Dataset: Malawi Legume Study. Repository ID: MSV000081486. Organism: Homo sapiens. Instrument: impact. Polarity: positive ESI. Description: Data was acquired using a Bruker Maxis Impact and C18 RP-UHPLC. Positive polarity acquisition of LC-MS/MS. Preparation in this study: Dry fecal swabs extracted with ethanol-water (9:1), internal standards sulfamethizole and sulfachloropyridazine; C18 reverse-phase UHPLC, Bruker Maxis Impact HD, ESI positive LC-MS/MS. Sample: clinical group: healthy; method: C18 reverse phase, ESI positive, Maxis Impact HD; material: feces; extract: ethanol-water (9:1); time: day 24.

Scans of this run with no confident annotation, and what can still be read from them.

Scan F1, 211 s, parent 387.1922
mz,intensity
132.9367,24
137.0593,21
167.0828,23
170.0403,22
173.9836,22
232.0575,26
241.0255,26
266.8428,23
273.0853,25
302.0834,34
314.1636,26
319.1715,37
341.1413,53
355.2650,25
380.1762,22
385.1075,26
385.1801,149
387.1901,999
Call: Tentative composition C19H28N2NaO5+. Another ion of the same compound would help confirm this.

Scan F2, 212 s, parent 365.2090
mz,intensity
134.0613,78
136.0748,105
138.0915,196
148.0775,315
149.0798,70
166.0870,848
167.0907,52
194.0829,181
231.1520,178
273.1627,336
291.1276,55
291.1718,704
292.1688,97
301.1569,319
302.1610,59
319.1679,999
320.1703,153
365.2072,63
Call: Tentative composition C19H29N2O5+.
Fragment ions: m/z 134.0613 C8H8NO+ | m/z 136.0748 C8H10NO+ | m/z 138.0915 C8H12NO+ | m/z 166.0870 C9H12NO2+ | m/z 291.1718 C16H23N2O3+ (loss of C3H6O2) | m/z 301.1569 C17H21N2O3+ (loss of C2H8O2) | m/z 319.1679 C17H23N2O4+ (loss of C2H6O) | m/z 365.2072 C19H29N2O5+ precursor

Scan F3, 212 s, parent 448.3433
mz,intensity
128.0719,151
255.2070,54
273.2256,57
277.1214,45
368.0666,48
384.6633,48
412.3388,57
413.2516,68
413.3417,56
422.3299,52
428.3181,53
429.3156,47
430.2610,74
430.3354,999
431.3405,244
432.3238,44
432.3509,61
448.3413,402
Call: Tentative composition C27H46NO4+.

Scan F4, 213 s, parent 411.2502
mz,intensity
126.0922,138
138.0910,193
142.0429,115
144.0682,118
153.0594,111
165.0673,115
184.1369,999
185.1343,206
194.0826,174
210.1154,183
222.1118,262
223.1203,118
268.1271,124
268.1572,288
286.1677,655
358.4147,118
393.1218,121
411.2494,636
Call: Tentative composition C21H35N2O6+. This scan alone may not settle the call.

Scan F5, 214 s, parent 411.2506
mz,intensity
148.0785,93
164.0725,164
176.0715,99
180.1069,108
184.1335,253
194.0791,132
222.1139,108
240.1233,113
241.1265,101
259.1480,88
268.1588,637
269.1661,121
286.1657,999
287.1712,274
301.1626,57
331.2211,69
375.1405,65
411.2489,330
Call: C21H35N2O6+; most likely C21H34N2O6 as [M+H]+. No structure assigned. This scan alone may not settle the call.
Fragment ions: m/z 176.0715 C10H10NO2+ | m/z 184.1335 C10H18NO2+ | m/z 222.1139 C12H16NO3+ | m/z 240.1233 C12H18NO4+ | m/z 286.1657 C14H24NO5+ | m/z 301.1626 C15H25O6+ | m/z 331.2211 C16H31N2O5+ (loss of C5H4O) | m/z 411.2489 C21H35N2O6+ precursor

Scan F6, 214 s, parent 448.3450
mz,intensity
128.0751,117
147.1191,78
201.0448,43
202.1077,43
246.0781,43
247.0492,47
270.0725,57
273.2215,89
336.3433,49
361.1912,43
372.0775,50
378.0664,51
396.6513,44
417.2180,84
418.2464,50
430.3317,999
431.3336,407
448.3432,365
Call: Tentative composition C27H46NO4+.
Fragment ions: m/z 202.1077 C9H16NO4+ | m/z 273.2215 C19H29O+ | m/z 430.3317 C27H44NO3+ (loss of H2O) | m/z 448.3432 C27H46NO4+ precursor

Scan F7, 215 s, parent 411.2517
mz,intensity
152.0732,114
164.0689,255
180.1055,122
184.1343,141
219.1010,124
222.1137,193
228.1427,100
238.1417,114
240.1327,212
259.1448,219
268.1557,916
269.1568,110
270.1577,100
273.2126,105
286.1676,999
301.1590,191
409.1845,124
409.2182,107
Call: Tentative composition C21H35N2O6+. This scan alone may not settle the call.

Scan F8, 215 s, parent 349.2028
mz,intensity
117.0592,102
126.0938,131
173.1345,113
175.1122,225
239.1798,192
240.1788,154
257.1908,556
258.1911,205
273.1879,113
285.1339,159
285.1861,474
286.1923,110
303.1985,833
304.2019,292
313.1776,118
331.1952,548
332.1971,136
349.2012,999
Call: C20H29O5+; most likely C20H28O5 as [M+H]+. No structure assigned.

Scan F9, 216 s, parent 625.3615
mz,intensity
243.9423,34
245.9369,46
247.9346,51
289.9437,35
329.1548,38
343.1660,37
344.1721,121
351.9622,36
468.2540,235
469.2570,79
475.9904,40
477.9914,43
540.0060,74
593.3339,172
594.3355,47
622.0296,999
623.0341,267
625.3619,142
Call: Composition C34H49N4O7+; not identified further. This scan alone may not settle the call. Some main peaks are unassigned, so the spectrum may be mixed.

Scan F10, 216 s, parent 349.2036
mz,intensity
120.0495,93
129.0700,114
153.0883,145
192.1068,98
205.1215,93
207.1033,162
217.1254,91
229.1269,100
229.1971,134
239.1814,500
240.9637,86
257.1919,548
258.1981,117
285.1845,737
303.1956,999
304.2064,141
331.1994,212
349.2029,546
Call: Tentative composition C20H29O5+.
Fragment ions: m/z 129.0700 C10H9+ | m/z 205.1215 C13H17O2+ | m/z 207.1033 C12H15O3+ | m/z 239.1814 C18H23+ | m/z 257.1919 C18H25O+ (loss of C2H4O4) | m/z 285.1845 C19H25O2+ (loss of CH2O2 + H2O) | m/z 303.1956 C19H27O3+ (loss of CH2O2) | m/z 349.2029 C20H29O5+ precursor

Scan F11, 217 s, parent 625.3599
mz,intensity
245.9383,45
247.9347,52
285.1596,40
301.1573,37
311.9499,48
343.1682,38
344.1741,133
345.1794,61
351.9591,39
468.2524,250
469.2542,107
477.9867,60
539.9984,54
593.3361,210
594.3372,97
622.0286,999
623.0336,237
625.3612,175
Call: Composition C34H49N4O7+; not identified further. This scan alone may not settle the call. Some main peaks are unassigned, so the spectrum may be mixed.

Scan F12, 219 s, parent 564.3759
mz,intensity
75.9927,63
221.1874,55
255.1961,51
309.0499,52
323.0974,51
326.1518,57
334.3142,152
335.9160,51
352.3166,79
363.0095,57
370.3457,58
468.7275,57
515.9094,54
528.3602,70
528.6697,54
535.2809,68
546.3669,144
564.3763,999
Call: Tentative composition C28H54NO10+. This scan alone may not settle the call.

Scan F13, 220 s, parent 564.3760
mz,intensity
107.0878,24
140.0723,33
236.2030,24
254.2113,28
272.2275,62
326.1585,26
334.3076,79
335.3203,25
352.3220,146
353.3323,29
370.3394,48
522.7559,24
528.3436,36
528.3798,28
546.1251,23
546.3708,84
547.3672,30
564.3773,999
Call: Tentative composition C28H54NO10+. This scan alone may not settle the call.

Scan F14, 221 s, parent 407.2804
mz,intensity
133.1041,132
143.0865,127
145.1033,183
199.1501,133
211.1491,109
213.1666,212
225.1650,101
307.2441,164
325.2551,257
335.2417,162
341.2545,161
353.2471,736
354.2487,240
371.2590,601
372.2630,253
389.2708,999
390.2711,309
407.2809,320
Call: Composition C24H39O5+; not identified further. Class: Steroids and steroid derivatives. This scan alone may not settle the call.
Fragment ions: m/z 143.0865 C11H11+ | m/z 211.1491 C16H19+ | m/z 307.2441 C23H31+ | m/z 325.2551 C23H33O+ (loss of CH6O4) | m/z 353.2471 C24H33O2+ (loss of 3 H2O) | m/z 371.2590 C24H35O3+ (loss of 2 H2O) | m/z 389.2708 C24H37O4+ (loss of H2O) | m/z 407.2809 C24H39O5+ precursor
Possible structures for C24H38O5 [M+H]+ (probability): 3-alpha-7-beta-12-keto, CC(CCC(=O)O)C1CCC2C3C(O)CC4CC(O)CCC4(C)C3CC(=O)C12C 0.09 | 7-Ketodeoxycholic acid, CC(CCC(=O)O)C1CCC2C3C(=O)CC4CC(O)CCC4(C)C3CC(O)C12C 0.06 | 3alpha,9alpha-Dihydroxy-11-oxo-5beta-cholan-24-oic Acid, CC(CCC(=O)O)C1CCC2C3CCC4CC(O)CCC4(C)C3(O)C(=O)CC12C 0.04 | CC(CCC(=O)O)C1CCC2C3C(O)CC4CC(O)CCC4(C)C3C(=O)CC12C 0.03 | something else 0.78

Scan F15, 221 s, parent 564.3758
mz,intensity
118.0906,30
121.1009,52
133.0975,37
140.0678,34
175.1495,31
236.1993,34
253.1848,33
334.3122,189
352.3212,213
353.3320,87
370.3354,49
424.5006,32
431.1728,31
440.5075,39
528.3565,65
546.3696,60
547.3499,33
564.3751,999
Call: Tentative composition C28H54NO10+.

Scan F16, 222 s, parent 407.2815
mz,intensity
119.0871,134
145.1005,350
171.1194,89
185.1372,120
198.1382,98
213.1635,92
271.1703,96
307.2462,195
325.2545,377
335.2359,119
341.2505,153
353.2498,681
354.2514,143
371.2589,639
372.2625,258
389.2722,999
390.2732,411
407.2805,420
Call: Composition C24H39O5+; not identified further. This scan alone may not settle the call.
Fragment ions: m/z 145.1005 C11H13+ | m/z 213.1635 C16H21+ | m/z 307.2462 C16H35O5+ | m/z 325.2545 C23H33O+ (loss of CH6O4) | m/z 335.2359 C24H31O+ (loss of H8O4) | m/z 353.2498 C24H33O2+ (loss of 3 H2O) | m/z 371.2589 C24H35O3+ (loss of 2 H2O) | m/z 407.2805 C24H39O5+ precursor

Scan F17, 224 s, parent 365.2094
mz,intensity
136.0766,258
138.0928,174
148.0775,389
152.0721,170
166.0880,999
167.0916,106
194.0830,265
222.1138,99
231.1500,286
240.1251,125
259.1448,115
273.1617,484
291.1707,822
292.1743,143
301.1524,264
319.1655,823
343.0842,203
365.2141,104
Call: Tentative composition C19H29N2O5+.
Fragment ions: m/z 136.0766 C8H10NO+ | m/z 222.1138 C12H16NO3+ | m/z 231.1500 C14H19N2O+ | m/z 240.1251 C12H18NO4+ | m/z 259.1448 C15H19N2O2+ | m/z 273.1617 C16H21N2O2+ (loss of C3H8O3) | m/z 291.1707 C16H23N2O3+ (loss of C3H6O2) | m/z 319.1655 C17H23N2O4+ (loss of C2H6O)

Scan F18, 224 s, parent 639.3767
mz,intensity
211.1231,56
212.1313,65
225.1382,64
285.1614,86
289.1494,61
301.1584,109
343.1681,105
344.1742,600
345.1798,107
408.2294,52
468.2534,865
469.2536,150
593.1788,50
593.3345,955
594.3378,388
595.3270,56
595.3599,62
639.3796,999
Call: C35H51N4O7+; most likely C35H50N4O7 as [M+H]+. No structure assigned. Class: Tetrapyrroles and derivatives.
Fragment ions: m/z 211.1231 C14H15N2+ | m/z 225.1382 C15H17N2+ | m/z 285.1614 C17H21N2O2+ | m/z 289.1494 C11H21N4O5+ | m/z 301.1584 C22H21O+ | m/z 344.1742 C22H22N3O+ | m/z 408.2294 C24H30N3O3+ | m/z 593.3345 C33H45N4O6+ (loss of C2H6O) | m/z 639.3796 C35H51N4O7+ precursor

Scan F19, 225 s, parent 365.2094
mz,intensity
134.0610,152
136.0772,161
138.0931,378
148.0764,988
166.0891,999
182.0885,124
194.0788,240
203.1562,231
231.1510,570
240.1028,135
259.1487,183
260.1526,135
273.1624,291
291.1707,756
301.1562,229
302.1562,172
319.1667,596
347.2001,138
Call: Tentative composition C19H29N2O5+. This scan alone may not settle the call.
Fragment ions: m/z 134.0610 C8H8NO+ | m/z 148.0764 C9H10NO+ | m/z 231.1510 C14H19N2O+ | m/z 291.1707 C16H23N2O3+ (loss of C3H6O2) | m/z 301.1562 C17H21N2O3+ (loss of C2H8O2) | m/z 319.1667 C17H23N2O4+ (loss of C2H6O)

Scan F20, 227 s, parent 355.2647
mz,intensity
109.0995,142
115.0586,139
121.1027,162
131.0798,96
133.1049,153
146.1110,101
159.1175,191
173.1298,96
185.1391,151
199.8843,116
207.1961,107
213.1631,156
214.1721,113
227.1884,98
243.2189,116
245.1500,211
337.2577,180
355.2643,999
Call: Tentative composition C24H35O2+. Possibly formed in the source.

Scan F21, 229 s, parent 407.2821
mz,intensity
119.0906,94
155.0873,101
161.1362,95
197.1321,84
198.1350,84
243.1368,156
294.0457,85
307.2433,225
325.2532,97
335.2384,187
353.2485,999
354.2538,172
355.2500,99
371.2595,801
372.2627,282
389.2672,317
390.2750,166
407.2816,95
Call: Tentatively 3-alpha-7-beta-12-keto, CC(CCC(=O)O)C1CCC2C3C(O)CC4CC(O)CCC4(C)C3CC(=O)C12C (C24H38O5, [M+H]+). Class: Steroids and steroid derivatives.
Fragment ions: m/z 197.1321 C15H17+ | m/z 307.2433 C23H31+ | m/z 325.2532 C23H33O+ (loss of CH6O4) | m/z 335.2384 C24H31O+ (loss of H8O4) | m/z 353.2485 C24H33O2+ (loss of 3 H2O) | m/z 355.2500 C20H35O5+ (loss of C4H4) | m/z 371.2595 C24H35O3+ (loss of 2 H2O) | m/z 389.2672 C24H37O4+ (loss of H2O) | m/z 407.2816 C24H39O5+ precursor
Possible structures for C24H38O5 [M+H]+ (probability): 3-alpha-7-beta-12-keto, CC(CCC(=O)O)C1CCC2C3C(O)CC4CC(O)CCC4(C)C3CC(=O)C12C 0.54 | 3alpha,12beta-Dihydroxy-11-oxo-5beta-cholan-24-oic Acid, CC(CCC(=O)O)C1CCC2C3CCC4CC(O)CCC4(C)C3C(=O)C(O)C12C 0.05 | CC(CCC(=O)O)C1CC(=O)C2C3CCC4CC(O)CCC4(C)C3CC(O)C12C 0.04 | something else 0.37

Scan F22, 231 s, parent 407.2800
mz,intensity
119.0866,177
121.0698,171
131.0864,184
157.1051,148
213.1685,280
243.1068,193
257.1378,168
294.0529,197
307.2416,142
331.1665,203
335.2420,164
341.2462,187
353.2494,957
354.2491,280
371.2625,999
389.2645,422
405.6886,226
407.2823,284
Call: Composition C24H39O5+; not identified further.

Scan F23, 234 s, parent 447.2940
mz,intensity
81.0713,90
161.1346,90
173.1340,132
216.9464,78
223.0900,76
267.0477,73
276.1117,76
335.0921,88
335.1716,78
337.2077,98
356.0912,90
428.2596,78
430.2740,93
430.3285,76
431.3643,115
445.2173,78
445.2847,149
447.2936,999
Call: Tentative composition C21H44NaO8+. Another ion of the same compound would help confirm this.

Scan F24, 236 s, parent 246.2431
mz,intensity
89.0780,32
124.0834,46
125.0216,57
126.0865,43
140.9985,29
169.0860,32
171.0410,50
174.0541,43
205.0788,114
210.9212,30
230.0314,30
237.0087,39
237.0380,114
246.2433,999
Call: Tentative composition C14H32NO2+.

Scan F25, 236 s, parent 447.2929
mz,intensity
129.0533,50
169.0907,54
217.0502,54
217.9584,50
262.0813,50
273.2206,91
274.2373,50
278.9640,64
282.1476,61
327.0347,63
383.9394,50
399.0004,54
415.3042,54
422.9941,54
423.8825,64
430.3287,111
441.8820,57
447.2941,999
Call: Tentative composition C21H44NaO8+. Another ion of the same compound would help confirm this.
